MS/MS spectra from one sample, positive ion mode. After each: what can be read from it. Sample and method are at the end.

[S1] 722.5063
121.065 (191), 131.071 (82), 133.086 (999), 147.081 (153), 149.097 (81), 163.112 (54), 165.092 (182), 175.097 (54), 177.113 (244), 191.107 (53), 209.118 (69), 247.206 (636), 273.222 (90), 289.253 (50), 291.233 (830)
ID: Tentatively CCCCCCCCCc1ccc(OCCOCCOCCOCCOCCOCCOCCOCCOCCOCCOCCO)cc1 or a related isomer (C37H68O12, [M+NH4]+). Likely class: Phenol ethers. Observed at 6.3 min.
Fragment ions: m/z 291.233 C19H31O2+; m/z 289.253 C20H33O+; m/z 273.222 C19H29O+; m/z 247.206 C17H27O+; m/z 209.118 C12H17O3+; m/z 191.107 C12H15O2+; m/z 177.113 C8H17O4+; m/z 175.097 C8H15O4+; m/z 165.092 C10H13O2+; m/z 163.112 C11H15O+; m/z 149.097 C10H13O+; m/z 147.081 C10H11O+; m/z 133.086 C6H13O3+; m/z 131.071 C6H11O3+; m/z 121.065 C8H9O+
Chance of each structure for C37H68O12 [M+NH4]+: 0.39 CCCCCCCCCc1ccc(OCCOCCOCCOCCOCCOCCOCCOCCOCCOCCOCCO)cc1; 0.05 CCCCCCC(C)(C)c1ccc(OCCOCCOCCOCCOCCOCCOCCOCCOCCOCCOCCO)cc1; 0.05 CCC(C)CCC(CC)c1ccc(OCCOCCOCCOCCOCCOCCOCCOCCOCCOCCOCCO)cc1; 0.04 CCCCCC(C)(CC)c1ccc(OCCOCCOCCOCCOCCOCCOCCOCCOCCOCCOCCO)cc1; 0.47 something else

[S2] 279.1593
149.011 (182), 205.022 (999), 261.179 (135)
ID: Best ion formula, uncertain: C16H23O4+. A better scan would help confirm this. Some main peaks are unassigned, so the spectrum may be mixed. Observed at 6.4 min.

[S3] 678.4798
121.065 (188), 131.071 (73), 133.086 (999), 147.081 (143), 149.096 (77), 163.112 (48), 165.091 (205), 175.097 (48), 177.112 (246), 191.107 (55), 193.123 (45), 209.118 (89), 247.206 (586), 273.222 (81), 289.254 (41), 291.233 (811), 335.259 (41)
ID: Tentatively CCCCCCCCCc1ccc(OCCOCCOCCOCCOCCOCCOCCOCCOCCOCCO)cc1 or a related isomer (C35H64O11, [M+NH4]+). Likely class: Phenol ethers. Observed at 6.3 min.
Fragment ions: m/z 335.259 C21H35O3+; m/z 291.233 C19H31O2+; m/z 289.254 C20H33O+; m/z 273.222 C19H29O+; m/z 247.206 C17H27O+; m/z 209.118 C12H17O3+; m/z 193.123 C12H17O2+; m/z 191.107 C12H15O2+; m/z 177.112 C8H17O4+; m/z 175.097 C8H15O4+; m/z 165.091 C10H13O2+; m/z 163.112 C11H15O+; m/z 149.096 C10H13O+; m/z 147.081 C10H11O+; m/z 133.086 C6H13O3+; m/z 131.071 C6H11O3+; m/z 121.065 C8H9O+
Chance of each structure for C35H64O11 [M+NH4]+: 0.34 CCCCCCCCCc1ccc(OCCOCCOCCOCCOCCOCCOCCOCCOCCOCCO)cc1; 0.06 CC(C)CC(C)CC(C)c1ccc(OCCOCCOCCOCCOCCOCCOCCOCCOCCOCCO)cc1; 0.06 CCC(C)CCC(CC)c1ccc(OCCOCCOCCOCCOCCOCCOCCOCCOCCOCCO)cc1; 0.04 CCCCCCC(C)(C)c1ccc(OCCOCCOCCOCCOCCOCCOCCOCCOCCOCCO)cc1; 0.03 CC(C)CCCCCCc1ccc(OCCOCCOCCOCCOCCOCCOCCOCCOCCOCCO)cc1; 0.47 something else

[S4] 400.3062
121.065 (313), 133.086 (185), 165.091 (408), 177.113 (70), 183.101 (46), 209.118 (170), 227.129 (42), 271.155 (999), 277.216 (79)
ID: [M+NH4]+ of C22H38O5, probably Triton X-45(n=4), CC(C)(C)CC(C)(C)c1ccc(OCCOCCOCCOCCO)cc1. Likely class: Benzene and substituted derivatives. Observed at 6.3 min.
Fragment ions: m/z 271.155 C14H23O5+ (*c1ccc(OCCOCCOCCOCCO)cc1); m/z 227.129 C12H19O4+; m/z 209.118 C12H17O3+; m/z 183.101 C10H15O3+; m/z 165.091 C10H13O2+; m/z 121.065 C8H9O+
Chance of each structure for C22H38O5 [M+NH4]+: 0.77 Triton X-45(n=4), CC(C)(C)CC(C)(C)c1ccc(OCCOCCOCCOCCO)cc1; 0.23 something else

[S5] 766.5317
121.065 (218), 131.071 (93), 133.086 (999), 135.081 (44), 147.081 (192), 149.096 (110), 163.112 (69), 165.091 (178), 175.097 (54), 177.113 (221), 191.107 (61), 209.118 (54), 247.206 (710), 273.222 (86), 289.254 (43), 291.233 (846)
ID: Tentatively CCCCCCCCCc1ccc(OCCOCCOCCOCCOCCOCCOCCOCCOCCOCCOCCOCCO)cc1 or a related isomer (C39H72O13, [M+NH4]+). Likely class: Phenol ethers. Observed at 6.2 min.
Fragment ions: m/z 291.233 C19H31O2+; m/z 289.254 C20H33O+; m/z 273.222 C19H29O+; m/z 247.206 C17H27O+; m/z 209.118 C12H17O3+; m/z 191.107 C12H15O2+; m/z 177.113 C8H17O4+; m/z 175.097 C8H15O4+; m/z 165.091 C10H13O2+; m/z 163.112 C11H15O+; m/z 149.096 C10H13O+; m/z 147.081 C10H11O+; m/z 135.081 C9H11O+; m/z 133.086 C6H13O3+; m/z 131.071 C6H11O3+; m/z 121.065 C8H9O+
Chance of each structure for C39H72O13 [M+NH4]+: 0.36 CCCCCCCCCc1ccc(OCCOCCOCCOCCOCCOCCOCCOCCOCCOCCOCCOCCO)cc1; 0.04 CCC(C)CCC(CC)c1ccc(OCCOCCOCCOCCOCCOCCOCCOCCOCCOCCOCCOCCO)cc1; 0.03 CCCCCCC(C)(C)c1ccc(OCCOCCOCCOCCOCCOCCOCCOCCOCCOCCOCCOCCO)cc1; 0.57 something else

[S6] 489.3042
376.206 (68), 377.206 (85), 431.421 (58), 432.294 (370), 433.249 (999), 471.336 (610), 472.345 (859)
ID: Best ion formula, uncertain: C29H44O4P+. The selected precursor is its M+2 isotope peak. Observed at 6.0 min.

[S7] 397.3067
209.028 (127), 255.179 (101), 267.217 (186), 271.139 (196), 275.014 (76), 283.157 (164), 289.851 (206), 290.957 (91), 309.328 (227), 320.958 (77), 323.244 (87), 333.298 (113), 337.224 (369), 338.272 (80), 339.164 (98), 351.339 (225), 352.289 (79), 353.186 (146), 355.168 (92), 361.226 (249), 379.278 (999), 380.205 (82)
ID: Best ion formula, uncertain: C22H41N2O4+. Another ion of the same compound would help confirm this. Observed at 6.3 min.

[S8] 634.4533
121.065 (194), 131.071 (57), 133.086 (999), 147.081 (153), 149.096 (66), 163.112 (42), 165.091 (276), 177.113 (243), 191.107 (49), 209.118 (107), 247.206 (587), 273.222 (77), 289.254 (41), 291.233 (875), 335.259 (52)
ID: [M+NH4]+ of C33H60O10; best candidate, uncertain: Nonoxynol-9, CCCCCCCCCc1ccc(OCCOCCOCCOCCOCCOCCOCCOCCOCCO)cc1. Likely class: Phenol ethers. Observed at 6.4 min.
Fragment ions: m/z 335.259 C21H35O3+; m/z 291.233 C19H31O2+; m/z 289.254 C20H33O+; m/z 273.222 C19H29O+; m/z 247.206 C17H27O+; m/z 209.118 C12H17O3+; m/z 191.107 C12H15O2+; m/z 177.113 C8H17O4+; m/z 165.091 C10H13O2+; m/z 163.112 C11H15O+; m/z 149.096 C10H13O+; m/z 147.081 C10H11O+; m/z 133.086 C6H13O3+; m/z 131.071 C6H11O3+; m/z 121.065 C8H9O+
Chance of each structure for C33H60O10 [M+NH4]+: 0.52 Nonoxynol-9, CCCCCCCCCc1ccc(OCCOCCOCCOCCOCCOCCOCCOCCOCCO)cc1; 0.07 CCC(C)CCC(CC)c1ccc(OCCOCCOCCOCCOCCOCCOCCOCCOCCO)cc1; 0.06 CCC(C)CC(C)(CC)c1ccc(OCCOCCOCCOCCOCCOCCOCCOCCOCCO)cc1; 0.05 CCCCCCC(C)(C)c1ccc(OCCOCCOCCOCCOCCOCCOCCOCCOCCO)cc1; 0.30 something else

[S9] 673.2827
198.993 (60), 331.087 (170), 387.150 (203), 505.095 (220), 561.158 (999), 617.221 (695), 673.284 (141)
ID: Candidate ion formulas, none certain: C33H46NaO13+, score 0.24. Neutral losses: C4H8 to 617.221. Observed at 6.5 min.

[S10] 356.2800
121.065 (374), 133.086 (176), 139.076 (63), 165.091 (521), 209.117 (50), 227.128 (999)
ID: Tentatively CC(C)(C)CC(C)(C)c1ccc(OCCOCCOCCO)cc1 or a related isomer (C20H34O4, [M+NH4]+). Likely class: Benzene and substituted derivatives. Observed at 6.3 min.
Fragment ions: m/z 227.128 C12H19O4+; m/z 165.091 C10H13O2+; m/z 139.076 C8H11O2+; m/z 121.065 C8H9O+
Chance of each structure for C20H34O4 [M+NH4]+: 0.41 CC(C)(C)CC(C)(C)c1ccc(OCCOCCOCCO)cc1; 0.06 CCCCCC(C)(C)c1ccc(OCCOCCOCCO)cc1; 0.53 something else

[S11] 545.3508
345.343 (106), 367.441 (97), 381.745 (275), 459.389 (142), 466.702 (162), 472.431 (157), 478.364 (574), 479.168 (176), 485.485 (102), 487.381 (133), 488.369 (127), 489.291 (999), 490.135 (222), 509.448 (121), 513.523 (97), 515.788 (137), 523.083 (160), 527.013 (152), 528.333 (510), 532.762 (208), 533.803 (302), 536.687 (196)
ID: Best ion formula, uncertain: C31H50N2O4P+. Another ion of the same compound would help confirm this. Observed at 6.1 min.

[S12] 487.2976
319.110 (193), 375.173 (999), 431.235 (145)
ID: [M+H]+ of C29H43O4P; best candidate, uncertain: CC(C)(C)c1cc2c(c(C(C)(C)C)c1)OP(=O)(O)Oc1c(cc(C(C)(C)C)cc1C(C)(C)C)C2. Likely class: Organic phosphoric acids and derivatives. Observed at 5.9 min.
Fragment ions: m/z 431.235 C25H36O4P+ loss of C4H8; m/z 375.173 C21H28O4P+; m/z 319.110 C17H20O4P+
Chance of each structure for C29H43O4P [M+H]+: 0.54 CC(C)(C)c1cc2c(c(C(C)(C)C)c1)OP(=O)(O)Oc1c(cc(C(C)(C)C)cc1C(C)(C)C)C2; 0.04 CC(C)(C)c1ccc2c(C(C)(C)C)c1Cc1c(C(C)(C)C)ccc(c1C(C)(C)C)OP(=O)(O)O2; 0.04 COP1(=O)Oc2c(cc(C(C)(C)C)cc2C(C)(C)C)-c2cc(C(C)(C)C)cc(C(C)(C)C)c2O1; 0.04 CC(C)(C)c1cc2c(c(C(C)(C)C)c1)Cc1c(cc(C(C)(C)C)cc1C(C)(C)C)OP(=O)(O)O2; 0.34 something else

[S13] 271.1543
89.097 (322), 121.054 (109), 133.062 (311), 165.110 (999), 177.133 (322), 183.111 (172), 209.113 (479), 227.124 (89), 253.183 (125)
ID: Composition C14H23O5+; not identified further. A better scan would help confirm this. Some main peaks are unassigned, so the spectrum may be mixed. Observed at 6.3 min.

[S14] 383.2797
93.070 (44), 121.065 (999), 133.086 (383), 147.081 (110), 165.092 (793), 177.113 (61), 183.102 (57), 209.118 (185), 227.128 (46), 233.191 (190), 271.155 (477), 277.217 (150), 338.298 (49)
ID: [M+H]+ of C22H38O5, probably Triton X-45(n=4), CC(C)(C)CC(C)(C)c1ccc(OCCOCCOCCOCCO)cc1. Likely class: Benzene and substituted derivatives. Observed at 6.2 min.
Fragment ions: m/z 277.217 C18H29O2+ (*CCOCCOc1ccc(C(C)(C)CC(C)(C)C)cc1); m/z 271.155 C14H23O5+ (*c1ccc(OCCOCCOCCOCCO)cc1); m/z 233.191 C16H25O+ (*CCOc1ccc(C(C)(C)CC(C)(C)C)cc1); m/z 227.128 C12H19O4+; m/z 209.118 C12H17O3+; m/z 183.102 C10H15O3+; m/z 165.092 C10H13O2+; m/z 147.081 C10H11O+; m/z 121.065 C8H9O+; m/z 93.070 C7H9+
Chance of each structure for C22H38O5 [M+H]+: 0.75 Triton X-45(n=4), CC(C)(C)CC(C)(C)c1ccc(OCCOCCOCCOCCO)cc1; 0.25 something else

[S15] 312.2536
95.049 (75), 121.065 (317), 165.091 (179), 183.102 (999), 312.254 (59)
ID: [M+NH4]+ of C18H30O3; best candidate, uncertain: NP-40, CC(C)(C)CC(C)(C)c1ccc(OCCOCCO)cc1. Observed at 6.4 min.
Fragment ions: m/z 312.254 C18H34NO3+ precursor; m/z 183.102 C10H15O3+; m/z 165.091 C10H13O2+; m/z 121.065 C8H9O+; m/z 95.049 C6H7O+
Chance of each structure for C18H30O3 [M+NH4]+: 0.50 NP-40, CC(C)(C)CC(C)(C)c1ccc(OCCOCCO)cc1; 0.50 something else

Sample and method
Sample origin: Homo sapiens
MS platform: LTQ Velos ETD
Clinical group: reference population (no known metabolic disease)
Method: lipidomics LC-MS/MS positive mode
Material: cerebrospinal fluid
Title: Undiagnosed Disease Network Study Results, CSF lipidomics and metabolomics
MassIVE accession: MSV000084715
